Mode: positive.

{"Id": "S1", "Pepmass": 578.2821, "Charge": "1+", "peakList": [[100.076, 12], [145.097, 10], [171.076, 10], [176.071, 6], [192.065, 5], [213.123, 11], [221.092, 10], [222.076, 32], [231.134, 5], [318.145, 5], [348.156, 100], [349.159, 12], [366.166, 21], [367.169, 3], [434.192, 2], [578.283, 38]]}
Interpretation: By mass alone: 171.076 C7H11N2O3+, 145.097 C6H13N2O2+. Eluted at 4.2 min.

{"Id": "S2", "Pepmass": 562.2871, "Charge": "1+", "peakList": [[100.076, 7, "C5H10NO+"], [129.102, 15, "C6H13N2O+"], [145.097, 3], [155.082, 12, "C7H11N2O2+"], [176.071, 8, "C10H10NO2+"], [179.118, 2], [192.066, 5, "C10H10NO3+"], [197.129, 16, "C10H17N2O2+"], [215.139, 9, "C10H19N2O3+"], [221.092, 9, "C11H13N2O3+"], [222.076, 31], [318.145, 6, "C16H20N3O4+"], [348.156, 100, "C17H22N3O5+"], [349.159, 10], [366.166, 28, "C17H24N3O6+"], [367.170, 3], [434.192, 5, "C21H28N3O7+"], [562.288, 25, "C27H40N5O8+ (precursor)"]]}
Interpretation: Ion formula probably C27H40N5O8+. Confidence 0.81. Eluted at 4.3 min.

{"Id": "S3", "Pepmass": 315.1137, "Charge": "1+", "peakList": [[109.065, 4], [109.101, 3], [113.059, 3], [123.080, 7, "C8H11O+"], [132.102, 10], [141.091, 3], [154.066, 3], [156.102, 7], [169.086, 4], [174.055, 28, "C10H8NO2+"], [175.112, 2], [178.050, 8, "C9H8NO3+"], [179.107, 3], [198.056, 100], [199.059, 5], [209.117, 3], [251.117, 3], [255.093, 9, "C15H12FN2O+"], [256.102, 3], [270.113, 3], [271.125, 12, "C16H16FN2O+"], [315.114, 48, "C17H16FN2O3+ (precursor)"]]}
Interpretation: Ion formula probably C17H16FN2O3+. This scan alone may not settle the call. Confidence 0.70. Eluted at 4.3 min.

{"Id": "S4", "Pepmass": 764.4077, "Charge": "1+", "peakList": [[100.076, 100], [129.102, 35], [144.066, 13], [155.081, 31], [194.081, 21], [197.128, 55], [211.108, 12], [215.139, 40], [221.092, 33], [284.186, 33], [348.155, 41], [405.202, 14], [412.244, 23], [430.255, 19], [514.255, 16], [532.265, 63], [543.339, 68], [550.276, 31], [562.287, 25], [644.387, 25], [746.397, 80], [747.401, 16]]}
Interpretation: Losses from the precursor: H2O to 746.397. By mass alone: 144.066 C6H10NO3+. Eluted at 4.5 min.

{"Id": "S5", "Pepmass": 408.2226, "Charge": "1+", "peakList": [[101.060, 76, "C5H9O2+"], [109.065, 44, "C7H9O+"], [109.101, 18, "C8H13+"], [111.044, 41, "C6H7O2+"], [111.080, 37, "C7H11O+"], [113.060, 91, "C6H9O2+"], [114.067, 12], [115.075, 100, "C6H11O2+"], [121.101, 17, "C9H13+"], [123.080, 57, "C8H11O+"], [125.060, 22, "C7H9O2+"], [127.075, 12, "C7H11O2+"], [131.070, 71, "C6H11O3+"], [137.096, 25, "C9H13O+"], [139.075, 15, "C8H11O2+"], [141.091, 16, "C8H13O2+"], [145.050, 14, "C6H9O4+"], [155.107, 24, "C9H15O2+"], [169.086, 46, "C9H13O3+"], [171.102, 12, "C9H15O3+"], [361.122, 14], [362.125, 14]]}
Interpretation: Ion C18H34NO9+, likely [M+NH4]+ of C18H30O9; structure open. Confidence 0.75. Eluted at 4.6 min.

{"Id": "S6", "Pepmass": 408.2229, "Charge": "1+", "peakList": [[101.060, 84, "C5H9O2+"], [109.065, 71, "C7H9O+"], [109.101, 26, "C8H13+"], [111.044, 30, "C6H7O2+"], [111.080, 32, "C7H11O+"], [113.060, 100, "C6H9O2+"], [115.075, 81, "C6H11O2+"], [119.085, 14, "C9H11+"], [123.080, 55, "C8H11O+"], [125.060, 29, "C7H9O2+"], [127.075, 16, "C7H11O2+"], [131.070, 63, "C6H11O3+"], [137.096, 17, "C9H13O+"], [139.075, 12, "C8H11O2+"], [141.091, 12, "C8H13O2+"], [145.049, 11, "C6H9O4+"], [155.107, 10, "C9H15O2+"], [165.091, 12, "C10H13O2+"], [169.086, 35, "C9H13O3+"], [171.102, 12, "C9H15O3+"], [179.107, 10, "C11H15O2+"], [246.115, 11]]}
Interpretation: Ion C18H34NO9+, likely [M+NH4]+ of C18H30O9; structure open. Confidence 0.76. Eluted at 4.7 min.

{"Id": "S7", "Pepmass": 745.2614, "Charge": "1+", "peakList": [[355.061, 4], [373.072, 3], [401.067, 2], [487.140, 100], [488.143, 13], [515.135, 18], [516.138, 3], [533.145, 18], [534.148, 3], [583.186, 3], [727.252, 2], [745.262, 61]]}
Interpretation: Candidate ion formulas, none certain: C27H45N4O20+ 0.49; C39H41N2O13+ 0.09. Eluted at 4.7 min.

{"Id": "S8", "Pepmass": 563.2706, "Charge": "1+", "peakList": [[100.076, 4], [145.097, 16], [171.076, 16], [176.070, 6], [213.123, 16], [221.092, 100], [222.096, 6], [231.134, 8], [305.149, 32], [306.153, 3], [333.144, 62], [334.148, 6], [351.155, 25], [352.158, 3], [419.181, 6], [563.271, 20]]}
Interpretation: By mass alone: 171.076 C7H11N2O3+, 145.097 C6H13N2O2+. Eluted at 4.8 min.

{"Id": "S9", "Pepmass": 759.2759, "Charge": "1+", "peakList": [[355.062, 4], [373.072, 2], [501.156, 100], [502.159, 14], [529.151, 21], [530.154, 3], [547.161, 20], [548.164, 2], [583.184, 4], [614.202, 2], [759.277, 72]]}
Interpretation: Candidate ion formulas, none certain: C40H43N2O13+ 0.29. Eluted at 4.8 min.

{"Id": "S10", "Pepmass": 604.2976, "Charge": "1+", "peakList": [[100.076, 57, "C5H10NO+"], [123.080, 5, "C8H11O+"], [129.102, 34, "C6H13N2O+"], [142.086, 94, "C7H12NO2+"], [155.081, 33, "C7H11N2O2+"], [176.070, 19, "C10H10NO2+"], [179.117, 7, "C10H15N2O+"], [197.128, 42, "C10H17N2O2+"], [215.139, 16, "C10H19N2O3+"], [221.092, 24, "C11H13N2O3+"], [263.103, 41, "C13H15N2O4+"], [348.156, 17, "C17H22N3O5+"], [362.171, 48, "C18H24N3O5+"], [390.166, 100, "C19H24N3O6+"], [391.169, 13], [408.177, 54, "C19H26N3O7+"], [409.180, 10], [434.191, 7, "C21H28N3O7+"], [476.202, 8, "C23H30N3O8+"], [484.298, 5], [562.288, 6, "C27H40N5O8+"], [604.298, 72, "C29H42N5O9+ (precursor)"]]}
Interpretation: Ion formula probably C29H42N5O9+. Confidence 0.60. Eluted at 4.9 min.

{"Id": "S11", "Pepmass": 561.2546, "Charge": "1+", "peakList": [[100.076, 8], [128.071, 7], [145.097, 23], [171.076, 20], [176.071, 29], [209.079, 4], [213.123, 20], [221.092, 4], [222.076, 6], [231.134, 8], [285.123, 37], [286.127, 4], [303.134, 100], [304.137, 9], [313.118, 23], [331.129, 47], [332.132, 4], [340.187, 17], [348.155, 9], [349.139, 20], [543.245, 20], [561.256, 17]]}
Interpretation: Losses from the precursor: H2O to 543.245. By mass alone: 171.076 C7H11N2O3+, 145.097 C6H13N2O2+. Candidate ion formulas, none certain: C27H37N4O9+ 0.22. Eluted at 5.0 min.

{"Id": "S12", "Pepmass": 545.2598, "Charge": "1+", "peakList": [[123.041, 4], [129.102, 31, "C6H13N2O+"], [155.081, 32, "C7H11N2O2+"], [176.071, 24, "C10H10NO2+"], [179.118, 13, "C10H15N2O+"], [195.100, 4], [197.128, 28, "C10H17N2O2+"], [209.078, 6], [215.139, 19, "C10H19N2O3+"], [222.076, 5, "C11H12NO4+"], [285.123, 37, "C16H17N2O3+"], [303.134, 100, "C16H19N2O4+"], [304.137, 9], [306.181, 4], [313.118, 26, "C17H17N2O4+"], [324.192, 18, "C16H26N3O4+"], [331.129, 44, "C17H19N2O5+"], [332.131, 5], [349.139, 17, "C17H21N2O6+"], [399.156, 4, "C21H23N2O6+"], [527.250, 14, "C27H35N4O7+"], [545.259, 14, "C27H37N4O8+ (precursor)"]]}
Interpretation: Ion C27H37N4O8+, likely [M+H]+ of C27H36N4O8; structure open. Confidence 0.77. Eluted at 5.1 min.

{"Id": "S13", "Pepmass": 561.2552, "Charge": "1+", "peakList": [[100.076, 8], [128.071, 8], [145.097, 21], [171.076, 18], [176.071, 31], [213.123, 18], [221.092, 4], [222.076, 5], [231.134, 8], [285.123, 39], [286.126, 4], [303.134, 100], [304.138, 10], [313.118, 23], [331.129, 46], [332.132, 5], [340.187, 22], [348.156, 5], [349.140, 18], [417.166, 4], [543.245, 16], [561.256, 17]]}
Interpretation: Losses from the precursor: H2O to 543.245. Candidate ion formulas, none certain: C33H35F2N2O4+ 0.87; C27H37N4O9+ 0.09. Top candidate: [M+H]+ of C33H34F2N2O4. Assuming C33H35F2N2O4+: main product ions: 543.245 C33H33F2N2O3+, 348.156 C23H20F2N+, 340.187 C22H24F2N+, 331.129 C23H17F2+, 313.118 C17H17N2O4+, 303.134 C16H19N2O4+, 231.134 C10H19N2O4+, 222.076 C11H12NO4+, 176.071 C10H10NO2+, 171.076 C7H11N2O3+, 145.097 C6H13N2O2+, 128.071 C6H10NO2+, 100.076 C5H10NO+. Eluted at 5.1 min.

{"Id": "S14", "Pepmass": 545.2600, "Charge": "1+", "peakList": [[128.071, 4, "C6H10NO2+"], [129.102, 33, "C6H13N2O+"], [155.081, 33, "C7H11N2O2+"], [176.071, 24, "C10H10NO2+"], [179.118, 10, "C10H15N2O+"], [197.128, 31, "C10H17N2O2+"], [215.139, 19, "C10H19N2O3+"], [222.076, 4], [285.123, 45, "C16H17N2O3+"], [286.126, 3], [303.134, 100, "C16H19N2O4+"], [304.137, 10], [306.181, 4], [313.118, 28, "C17H17N2O4+"], [324.192, 15, "C16H26N3O4+"], [331.129, 55, "C17H19N2O5+"], [332.132, 4], [349.140, 19, "C17H21N2O6+"], [399.155, 5, "C21H23N2O6+"], [417.165, 3], [527.250, 15, "C27H35N4O7+"], [545.260, 17, "C27H37N4O8+ (precursor)"]]}
Interpretation: Ion C27H37N4O8+, likely [M+H]+ of C27H36N4O8; structure open. Confidence 0.77. Eluted at 5.2 min.

{"Id": "S15", "Pepmass": 545.2600, "Charge": "1+", "peakList": [[128.071, 4], [129.102, 30, "C6H13N2O+"], [155.081, 29, "C7H11N2O2+"], [176.071, 27, "C10H10NO2+"], [179.118, 11, "C10H15N2O+"], [197.128, 31, "C10H17N2O2+"], [215.139, 18, "C10H19N2O3+"], [285.123, 42, "C16H17N2O3+"], [286.127, 4], [303.134, 100, "C16H19N2O4+"], [304.137, 9], [306.181, 5, "C16H24N3O3+"], [313.118, 28, "C17H17N2O4+"], [314.122, 3], [324.192, 17, "C16H26N3O4+"], [331.129, 52, "C17H19N2O5+"], [332.132, 6], [349.139, 22, "C17H21N2O6+"], [399.155, 4], [417.165, 3], [527.250, 15, "C27H35N4O7+"], [545.261, 15, "C27H37N4O8+ (precursor)"]]}
Interpretation: Ion C27H37N4O8+, likely [M+H]+ of C27H36N4O8; structure open. Confidence 0.77. Eluted at 5.2 min.

{"Id": "S16", "Pepmass": 732.3813, "Charge": "1+", "peakList": [[100.076, 100, "C5H10NO+"], [129.102, 29, "C6H13N2O+"], [155.081, 29, "C7H11N2O2+"], [176.071, 24, "C10H10NO2+"], [179.118, 10, "C10H15N2O+"], [197.128, 43, "C10H17N2O2+"], [215.139, 20, "C10H19N2O3+"], [221.092, 72, "C11H13N2O3+"], [270.170, 46], [348.155, 74, "C17H22N3O5+"], [366.166, 17, "C17H24N3O6+"], [391.186, 25, "C20H27N2O6+"], [434.192, 16, "C21H28N3O7+"], [490.255, 13, "C25H36N3O7+"], [500.239, 32, "C26H34N3O7+"], [518.250, 96, "C26H36N3O8+"], [519.253, 14], [536.260, 48, "C26H38N3O9+"], [562.287, 39, "C27H40N5O8+"], [604.287, 10, "C30H42N3O10+"], [714.371, 20, "C36H52N5O10+"], [732.382, 100, "C36H54N5O11+ (precursor)"]]}
Interpretation: Ion C36H54N5O11+, likely [M+H]+ of C36H53N5O11; structure open. This scan alone may not settle the call. Confidence 0.75. Eluted at 5.7 min.

{"Id": "S17", "Pepmass": 732.3809, "Charge": "1+", "peakList": [[100.076, 100, "C5H10NO+"], [129.102, 27, "C6H13N2O+"], [155.081, 25, "C7H11N2O2+"], [176.071, 17, "C10H10NO2+"], [197.129, 37, "C10H17N2O2+"], [215.139, 18, "C10H19N2O3+"], [221.092, 67, "C11H13N2O3+"], [222.076, 8], [270.170, 44], [348.156, 71, "C17H22N3O5+"], [366.166, 13, "C17H24N3O6+"], [391.186, 18, "C20H27N2O6+"], [434.192, 13, "C21H28N3O7+"], [490.255, 13, "C25H36N3O7+"], [500.239, 26, "C26H34N3O7+"], [518.250, 79, "C26H36N3O8+"], [519.253, 10], [536.260, 40, "C26H38N3O9+"], [537.263, 8], [562.288, 30, "C27H40N5O8+"], [714.371, 14, "C36H52N5O10+"], [732.382, 95, "C36H54N5O11+ (precursor)"]]}
Interpretation: Ion C36H54N5O11+, likely [M+H]+ of C36H53N5O11; structure open. This scan alone may not settle the call. Confidence 0.84. Eluted at 5.8 min.

{"Id": "S18", "Pepmass": 338.3415, "Charge": "1+", "peakList": [[107.085, 18, "C8H11+"], [109.101, 52, "C8H13+"], [111.080, 18, "C7H11O+"], [111.117, 36, "C8H15+"], [114.091, 34, "C6H12NO+"], [121.101, 34, "C9H13+"], [123.042, 20], [123.080, 18, "C8H11O+"], [123.117, 41, "C9H15+"], [125.096, 26, "C8H13O+"], [128.107, 20, "C7H14NO+"], [135.117, 41, "C10H15+"], [137.057, 20], [139.111, 18, "C9H15O+"], [149.132, 41, "C11H17+"], [151.148, 15, "C11H19+"], [163.148, 23, "C12H19+"], [209.078, 53], [303.305, 78, "C22H39+"], [321.279, 13], [321.315, 64, "C22H41O+"], [338.342, 100, "C22H44NO+ (precursor)"]]}
Interpretation: A weak lead: FA 22:1 amide, C22H43NO, [M+H]+. Confidence 0.58. Eluted at 8.2 min.

{"Id": "S19", "Pepmass": 736.5472, "Charge": "1+", "peakList": [[109.101, 10, "C8H13+"], [111.117, 7, "C8H15+"], [113.060, 2], [121.101, 2], [123.041, 7], [123.080, 4], [123.117, 7, "C9H15+"], [137.057, 3], [137.132, 5, "C10H17+"], [151.148, 3], [155.010, 3], [165.164, 2], [285.279, 2], [327.289, 5, "C20H39O3+"], [341.306, 6, "C21H41O3+"], [581.514, 100, "C36H69O5+"], [582.517, 19], [593.514, 2], [594.511, 12, "C36H68NO5+"], [594.559, 13], [595.527, 50, "C37H71O5+"], [596.531, 8]]}
Interpretation: A weak lead: PE 34:0;O, C39H78NO9P, [M+H]+. Confidence 0.57. Eluted at 8.3 min.

{"Id": "S20", "Pepmass": 338.3414, "Charge": "1+", "peakList": [[100.076, 12, "C5H10NO+"], [107.085, 13, "C8H11+"], [109.101, 34, "C8H13+"], [111.080, 15, "C7H11O+"], [111.117, 35, "C8H15+"], [114.091, 24, "C6H12NO+"], [121.101, 23, "C9H13+"], [123.042, 13], [123.080, 11, "C8H11O+"], [123.117, 24, "C9H15+"], [125.096, 12, "C8H13O+"], [128.107, 13, "C7H14NO+"], [135.117, 36, "C10H15+"], [137.057, 13], [139.112, 13, "C9H15O+"], [149.132, 28, "C11H17+"], [163.148, 21, "C12H19+"], [177.164, 11, "C13H21+"], [209.079, 39], [303.305, 49, "C22H39+"], [321.315, 52, "C22H41O+"], [338.342, 100, "C22H44NO+ (precursor)"]]}
Interpretation: A weak lead: FA 22:1 amide, C22H43NO, [M+H]+. Confidence 0.59. Eluted at 8.3 min.

{"Id": "S21", "Pepmass": 282.2790, "Charge": "1+", "peakList": [[100.076, 12, "C5H10NO+"], [107.086, 13, "C8H11+"], [109.101, 23, "C8H13+"], [111.080, 9, "C7H11O+"], [111.117, 27, "C8H15+"], [114.091, 21, "C6H12NO+"], [121.101, 24, "C9H13+"], [123.080, 11, "C8H11O+"], [123.117, 14, "C9H15+"], [125.096, 14, "C8H13O+"], [128.107, 15, "C7H14NO+"], [135.117, 30, "C10H15+"], [137.133, 10, "C10H17+"], [139.112, 9, "C9H15O+"], [142.123, 11, "C8H16NO+"], [149.133, 28, "C11H17+"], [151.148, 10, "C11H19+"], [163.148, 13], [177.164, 11], [247.242, 67, "C18H31+"], [265.253, 47, "C18H33O+"], [282.279, 100, "C18H36NO+ (precursor)"]]}
Interpretation: A weak lead: FA 18:1 amide, C18H35NO, [M+H]+. Confidence 0.52. Eluted at 8.3 min.

{"Id": "S22", "Pepmass": 385.1829, "Charge": "1+", "peakList": [[121.062, 12, "C6H10NaO+"], [123.042, 60, "C5H8NaO2+"], [123.080, 6, "C8H11O+"], [125.021, 15, "C4H6NaO3+"], [137.057, 51, "C6H10NaO2+"], [138.065, 8], [165.052, 7, "C7H10NaO3+"], [179.068, 11, "C8H12NaO3+"], [179.104, 11, "C9H16NaO2+"], [181.084, 21, "C8H14NaO3+"], [183.063, 23, "C7H12NaO4+"], [195.100, 6, "C9H16NaO3+"], [197.078, 21, "C8H14NaO4+"], [209.078, 7, "C9H14NaO4+"], [223.094, 5, "C10H16NaO4+"], [225.074, 5, "C9H14NaO5+"], [237.109, 14, "C11H18NaO4+"], [253.105, 6, "C11H18NaO5+"], [255.120, 100, "C11H20NaO5+"], [256.124, 6], [311.146, 13, "C14H24NaO6+"], [385.183, 49, "C17H30NaO8+ (precursor)"]]}
Interpretation: Ion formula probably C17H30NaO8+. Confidence 0.60. Eluted at 8.4 min.

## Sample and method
Sample origin: Streptomyces sp.
MS platform: Q Exactive
Study design: Culture extracts of about 100 Streptomyces strains grown on ISP-2 agar medium were profiled by untargeted LC-MS/MS to expand public MS/MS data on actinomycete natural products. The design is a survey of many strains, with no treatment comparison.
Preparation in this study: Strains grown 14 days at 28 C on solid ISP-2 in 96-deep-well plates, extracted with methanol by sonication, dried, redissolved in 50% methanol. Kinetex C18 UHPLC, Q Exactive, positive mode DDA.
Sample metadata: material: culture extract; medium: ISP-2 agar; method: C18 reversed phase, positive mode DDA, Q Exactive; time: 14 days; extract: methanol
Data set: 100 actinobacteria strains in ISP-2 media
